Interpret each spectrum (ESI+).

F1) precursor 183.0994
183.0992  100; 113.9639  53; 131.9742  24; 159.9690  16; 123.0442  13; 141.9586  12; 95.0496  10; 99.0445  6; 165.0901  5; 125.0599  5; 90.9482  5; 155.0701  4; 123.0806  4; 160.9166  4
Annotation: Best ion formula, uncertain: C6H11N6O+. The call may need more than this one scan. Retention 58 s.

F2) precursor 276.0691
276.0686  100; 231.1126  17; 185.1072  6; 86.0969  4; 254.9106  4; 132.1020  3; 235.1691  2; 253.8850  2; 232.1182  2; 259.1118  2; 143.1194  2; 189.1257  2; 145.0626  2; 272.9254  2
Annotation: No confident formula. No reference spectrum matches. Retention 45 s.

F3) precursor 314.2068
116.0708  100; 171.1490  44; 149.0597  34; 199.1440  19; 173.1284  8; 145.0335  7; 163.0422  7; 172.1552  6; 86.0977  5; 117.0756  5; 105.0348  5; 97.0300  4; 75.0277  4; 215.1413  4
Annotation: [M+H]+ of C15H27N3O4; a weak lead is Val-Val-Pro, CC(C)C(N)C(=O)NC(C(=O)N1CCCC1C(=O)O)C(C)C or something close to it. Likely class: Carboxylic acids and derivatives. Retention 58 s.
Peak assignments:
199.1440 C10H19N2O2+
173.1284 C8H17N2O2+
171.1490 C9H19N2O+
149.0597 C9H9O2+
116.0708 C5H10NO2+
105.0348 C7H5O+
Structure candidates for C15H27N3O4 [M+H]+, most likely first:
63% Val-Val-Pro, CC(C)C(N)C(=O)NC(C(=O)N1CCCC1C(=O)O)C(C)C
37% none of these

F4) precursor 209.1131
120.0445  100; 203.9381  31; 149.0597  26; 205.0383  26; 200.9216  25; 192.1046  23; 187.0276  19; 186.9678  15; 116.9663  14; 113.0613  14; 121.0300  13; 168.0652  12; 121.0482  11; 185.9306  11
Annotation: Best ion formula, uncertain: C10H18NaO3+. The call may need more than this one scan. Some main peaks are unassigned, so the spectrum may be mixed. Retention 58 s.

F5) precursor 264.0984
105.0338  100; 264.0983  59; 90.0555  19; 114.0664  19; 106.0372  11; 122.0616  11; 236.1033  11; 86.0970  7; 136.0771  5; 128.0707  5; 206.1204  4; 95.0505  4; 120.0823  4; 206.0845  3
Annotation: Losses from the precursor: CO to 236.1033. Candidate ion formulas, none certain: C12H14N3O4+, score 0.58. If right, neutral C12H13N3O4, [M+H]+. Assuming C12H14N3O4+: fragment formulas: 236.1033 C11H14N3O3+, 136.0771 C8H10NO+, 128.0707 C6H10NO2+, 114.0664 C4H8N3O+, 105.0338 C7H5O+, 90.0555 C3H8NO2+. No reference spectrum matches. Retention 46 s.

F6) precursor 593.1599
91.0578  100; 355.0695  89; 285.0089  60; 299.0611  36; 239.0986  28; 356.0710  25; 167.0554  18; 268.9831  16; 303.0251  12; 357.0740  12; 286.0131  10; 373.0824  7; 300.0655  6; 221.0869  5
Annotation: Likely siloxane background ion. Retention 55 s.

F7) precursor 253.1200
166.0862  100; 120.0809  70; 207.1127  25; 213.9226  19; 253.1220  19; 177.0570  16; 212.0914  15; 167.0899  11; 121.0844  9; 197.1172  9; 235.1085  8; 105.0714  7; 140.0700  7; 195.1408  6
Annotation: Small ions: 120.0809 C8H10N+. No confident formula. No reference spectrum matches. Retention 49 s.

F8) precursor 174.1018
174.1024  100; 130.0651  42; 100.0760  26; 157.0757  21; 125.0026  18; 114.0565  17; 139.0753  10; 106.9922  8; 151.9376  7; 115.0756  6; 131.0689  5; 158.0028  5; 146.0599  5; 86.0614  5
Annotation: Ion C10H12N3+, likely [M+H]+ of C10H11N3; structure open. Retention 61 s.

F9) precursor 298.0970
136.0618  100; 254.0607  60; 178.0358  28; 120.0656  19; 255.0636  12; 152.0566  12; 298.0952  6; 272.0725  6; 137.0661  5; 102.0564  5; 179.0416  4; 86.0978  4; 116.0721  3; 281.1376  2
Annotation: [M+H]+ of C11H15N5O3S, probably 5'-methylthioadenosine, CSCC1OC(n2cnc3c(N)ncnc32)C(O)C1O. Retention 65 s.
Peak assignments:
298.0952 precursor
254.0607 C10H12N3O3S+
178.0358 C6H4N5O2+
152.0566 C5H6N5O+
136.0618 C5H6N5+ protonated adenine
120.0656 C4H10NO3+
Structure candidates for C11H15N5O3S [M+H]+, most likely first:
80% 5'-methylthioadenosine, CSCC1OC(n2cnc3c(N)ncnc32)C(O)C1O
8% CSC1C(O)C(CO)OC1n1cnc2c(N)ncnc21
12% none of these

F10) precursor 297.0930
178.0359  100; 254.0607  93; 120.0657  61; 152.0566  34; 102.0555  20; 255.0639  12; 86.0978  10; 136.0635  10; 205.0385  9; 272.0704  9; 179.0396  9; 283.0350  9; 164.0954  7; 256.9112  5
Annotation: Small ions: 120.0657 C4H10NO3+, 102.0555 C4H8NO2+. No confident formula. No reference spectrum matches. Retention 50 s.

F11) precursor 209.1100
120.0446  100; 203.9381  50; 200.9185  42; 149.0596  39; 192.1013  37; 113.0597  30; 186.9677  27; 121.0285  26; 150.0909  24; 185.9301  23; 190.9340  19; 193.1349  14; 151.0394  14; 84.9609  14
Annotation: No confident formula. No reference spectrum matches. Retention 64 s.

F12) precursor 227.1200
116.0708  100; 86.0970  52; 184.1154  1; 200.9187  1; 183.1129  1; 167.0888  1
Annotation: Small ions: 86.0970 C5H12N+. No confident formula. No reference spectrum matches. Retention 51 s.

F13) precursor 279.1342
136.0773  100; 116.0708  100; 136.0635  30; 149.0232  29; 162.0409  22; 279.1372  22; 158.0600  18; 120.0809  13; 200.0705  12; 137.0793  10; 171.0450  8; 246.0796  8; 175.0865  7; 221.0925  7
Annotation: [M+H]+ of C14H18N2O4; probably tyrosyl-proline, NC(Cc1ccc(O)cc1)C(=O)N1CCCC1C(=O)O or a near isomer. Likely class: Carboxylic acids and derivatives. Retention 44 s.
Peak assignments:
279.1372 precursor
221.0925 C11H13N2O3+
200.0705 C12H10NO2+
175.0865 C10H11N2O+
171.0450 C11H7O2+
158.0600 C10H8NO+
149.0232 C8H5O3+
136.0635 C7H8N2O+•
120.0809 C8H10N+
116.0708 C5H10NO2+
Structure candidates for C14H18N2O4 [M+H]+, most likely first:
88% tyrosyl-proline, NC(Cc1ccc(O)cc1)C(=O)N1CCCC1C(=O)O
12% none of these

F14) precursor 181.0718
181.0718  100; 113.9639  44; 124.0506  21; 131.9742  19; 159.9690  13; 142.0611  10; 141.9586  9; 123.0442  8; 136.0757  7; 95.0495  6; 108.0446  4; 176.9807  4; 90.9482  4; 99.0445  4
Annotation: Best ion formula, uncertain: C7H9N4O2+. The call may need more than this one scan. Retention 61 s.

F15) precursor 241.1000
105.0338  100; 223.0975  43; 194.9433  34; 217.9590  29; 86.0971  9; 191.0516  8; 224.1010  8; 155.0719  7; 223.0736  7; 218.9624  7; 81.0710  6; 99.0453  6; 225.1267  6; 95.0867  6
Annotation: Small ions: 99.0453 C5H7O2+, 95.0867 C7H11+, 86.0971 C5H12N+, 81.0710 C6H9+. No confident formula. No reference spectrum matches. Retention 64 s.

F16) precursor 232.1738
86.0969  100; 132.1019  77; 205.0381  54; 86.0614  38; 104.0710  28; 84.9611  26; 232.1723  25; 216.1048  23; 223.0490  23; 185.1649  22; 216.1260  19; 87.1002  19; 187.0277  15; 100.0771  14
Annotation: Best ion formula, uncertain: C11H23N2O3+. The selected precursor is its M+1 isotope peak. Retention 58 s.

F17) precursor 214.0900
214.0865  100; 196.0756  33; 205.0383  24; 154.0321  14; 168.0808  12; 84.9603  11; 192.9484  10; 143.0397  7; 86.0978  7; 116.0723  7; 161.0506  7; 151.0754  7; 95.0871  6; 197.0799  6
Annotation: No confident formula. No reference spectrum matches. Retention 46 s.

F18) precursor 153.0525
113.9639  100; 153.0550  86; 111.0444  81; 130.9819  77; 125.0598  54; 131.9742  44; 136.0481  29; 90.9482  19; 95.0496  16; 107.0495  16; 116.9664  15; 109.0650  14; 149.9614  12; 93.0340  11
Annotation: The ion is C8H9O3+. Retention 53 s.

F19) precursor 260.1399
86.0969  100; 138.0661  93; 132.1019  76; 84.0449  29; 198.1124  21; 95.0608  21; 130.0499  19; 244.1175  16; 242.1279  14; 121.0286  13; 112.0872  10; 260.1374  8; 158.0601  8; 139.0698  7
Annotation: Best ion formula, uncertain: C14H18N3O2+. Retention 51 s.
Peak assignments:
260.1374 precursor
242.1279 C14H16N3O+
158.0601 C10H8NO+
138.0661 C6H8N3O+
132.1019 C6H14NO2+
121.0286 C7H5O2+
112.0872 C5H10N3+
95.0608 C5H7N2+
86.0969 C5H12N+
84.0449 C4H6NO+

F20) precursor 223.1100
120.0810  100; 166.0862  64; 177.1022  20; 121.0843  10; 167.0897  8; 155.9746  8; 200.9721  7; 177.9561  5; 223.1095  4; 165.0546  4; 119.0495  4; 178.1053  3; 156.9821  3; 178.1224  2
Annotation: [M+H]+ of C11H14N2O3; a weak lead is Glycyl-phenylalanine, NCC(=O)NC(Cc1ccccc1)C(=O)O or something close to it. Retention 56 s.
Peak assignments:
223.1095 precursor
177.1022 C10H13N2O+
166.0862 C9H12NO2+
120.0810 C8H10N+
Structure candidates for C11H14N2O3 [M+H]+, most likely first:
11% Glycyl-phenylalanine, NCC(=O)NC(Cc1ccccc1)C(=O)O
89% none of these

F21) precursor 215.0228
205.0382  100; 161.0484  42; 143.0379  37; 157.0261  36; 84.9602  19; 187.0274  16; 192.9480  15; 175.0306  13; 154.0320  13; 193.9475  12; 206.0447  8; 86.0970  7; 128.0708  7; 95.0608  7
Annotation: Losses from the precursor: CO to 187.0274. Small ions: 95.0608 C5H7N2+. No confident formula. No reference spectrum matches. Retention 57 s.

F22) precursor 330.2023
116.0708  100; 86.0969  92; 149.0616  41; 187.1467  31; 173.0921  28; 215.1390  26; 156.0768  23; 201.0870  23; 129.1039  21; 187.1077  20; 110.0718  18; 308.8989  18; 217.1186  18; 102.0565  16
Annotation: Best ion formula, uncertain: C15H28N3O5+. Likely class: Carboxylic acids and derivatives. Retention 55 s.
Peak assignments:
217.1186 C9H17N2O4+
215.1390 C10H19N2O3+
201.0870 C8H13N2O4+
187.1077 C8H15N2O3+
173.0921 C7H13N2O3+
156.0768 C6H10N3O2+
116.0708 C5H10NO2+
110.0718 C5H8N3+
86.0969 C5H12N+
Structure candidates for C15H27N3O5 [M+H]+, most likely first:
19% Ile-Thr-Pro, CCC(C)C(N)C(=O)NC(C(=O)N1CCCC1C(=O)O)C(C)O
9% Thr-Ile-Pro, CCC(C)C(NC(=O)C(N)C(C)O)C(=O)N1CCCC1C(=O)O
5% Leu-Thr-Pro, CC(C)CC(N)C(=O)NC(C(=O)N1CCCC1C(=O)O)C(C)O
5% Thr-Leu-Pro, CC(C)CC(NC(=O)C(N)C(C)O)C(=O)N1CCCC1C(=O)O
3% CCC(C)C(N)C(=O)NC(CCO)C(=O)N1CCCC1C(=O)O (in silico)
59% none of these

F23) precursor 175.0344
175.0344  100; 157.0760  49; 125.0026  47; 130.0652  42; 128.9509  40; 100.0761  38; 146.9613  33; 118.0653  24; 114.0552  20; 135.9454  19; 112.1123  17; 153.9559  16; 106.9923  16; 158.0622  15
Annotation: No confident formula. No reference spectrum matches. Retention 56 s.

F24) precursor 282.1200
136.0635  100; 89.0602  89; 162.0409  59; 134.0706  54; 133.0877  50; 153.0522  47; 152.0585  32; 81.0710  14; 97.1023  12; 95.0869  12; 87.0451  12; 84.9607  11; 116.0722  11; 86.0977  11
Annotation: Losses from the precursor: C6H10O4 to 136.0635. Small ions: 89.0602 C4H9O2+, 87.0451 C4H7O2+, 86.0977 C5H12N+, 81.0710 C6H9+. No confident formula. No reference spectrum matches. Retention 50 s.

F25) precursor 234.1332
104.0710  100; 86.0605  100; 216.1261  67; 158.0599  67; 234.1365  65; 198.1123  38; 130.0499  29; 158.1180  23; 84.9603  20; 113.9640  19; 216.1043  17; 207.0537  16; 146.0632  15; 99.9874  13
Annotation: Losses from the precursor: 2 H2O to 198.1123. Small ions: 130.0499 C5H8NO3+, 104.0710 C4H10NO2+, 86.0605 C4H8NO+. No confident formula. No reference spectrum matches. Retention 60 s.

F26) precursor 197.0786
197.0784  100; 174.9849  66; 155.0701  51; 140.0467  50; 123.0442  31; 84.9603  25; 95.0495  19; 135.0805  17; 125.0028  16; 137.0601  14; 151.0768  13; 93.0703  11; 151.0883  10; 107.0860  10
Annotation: Best ion formula, uncertain: C8H14NaO4+. Retention 64 s.

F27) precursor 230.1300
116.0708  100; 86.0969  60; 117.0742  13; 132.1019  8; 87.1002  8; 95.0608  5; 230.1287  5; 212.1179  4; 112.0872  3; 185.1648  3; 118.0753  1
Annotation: Best ion formula, uncertain: C13H16N3O+. The call may need more than this one scan. Some main peaks are unassigned, so the spectrum may be mixed. Retention 61 s.

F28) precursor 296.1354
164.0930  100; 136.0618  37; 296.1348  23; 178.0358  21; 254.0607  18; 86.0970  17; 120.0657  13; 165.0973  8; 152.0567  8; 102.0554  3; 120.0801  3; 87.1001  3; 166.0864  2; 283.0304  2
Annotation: [M+H]+ of C12H17N5O4; a weak lead is N6,N6-Dimethyladenosine, CN(C)c1ncnc2c1ncn2C1OC(CO)C(O)C1O or something close to it. Likely class: Purine nucleosides. Retention 60 s.
Peak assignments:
296.1348 precursor
178.0358 C6H4N5O2+
164.0930 C7H10N5+
152.0567 C5H6N5O+
120.0657 C4H10NO3+
86.0970 C5H12N+
Structure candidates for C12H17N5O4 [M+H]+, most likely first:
30% n6-ethyladenosine, CCNc1ncnc2c1ncn2C1OC(CO)C(O)C1O
7% N6,N6-Dimethyladenosine, CN(C)c1ncnc2c1ncn2C1OC(CO)C(O)C1O
63% none of these

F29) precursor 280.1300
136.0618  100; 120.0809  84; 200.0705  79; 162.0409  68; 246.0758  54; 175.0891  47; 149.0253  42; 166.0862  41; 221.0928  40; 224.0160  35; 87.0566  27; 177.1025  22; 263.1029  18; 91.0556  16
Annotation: [M+H]+ of C13H17N3O4; a weak lead is asparaginyl-phenylalanine, NC(=O)CC(N)C(=O)NC(Cc1ccccc1)C(=O)O or something close to it. Likely class: Carboxylic acids and derivatives. Retention 54 s.
Peak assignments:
263.1029 C13H15N2O4+
221.0928 C11H13N2O3+
200.0705 C12H10NO2+
177.1025 C10H13N2O+
166.0862 C9H12NO2+
136.0618 C4H10NO4+
120.0809 C8H10N+
Structure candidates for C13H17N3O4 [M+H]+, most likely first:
56% asparaginyl-phenylalanine, NC(=O)CC(N)C(=O)NC(Cc1ccccc1)C(=O)O
44% none of these

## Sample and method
Species named by the depositors: Homo sapiens
Mass spectrometer: Q Exactive
Preparation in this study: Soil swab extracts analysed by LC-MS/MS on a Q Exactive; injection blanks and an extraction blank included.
Material: soil beneath corpse left hip
Treatment: corpse decomposition
Health: post rupture
Time: 10 days since placement
Setting: pine forest
Study: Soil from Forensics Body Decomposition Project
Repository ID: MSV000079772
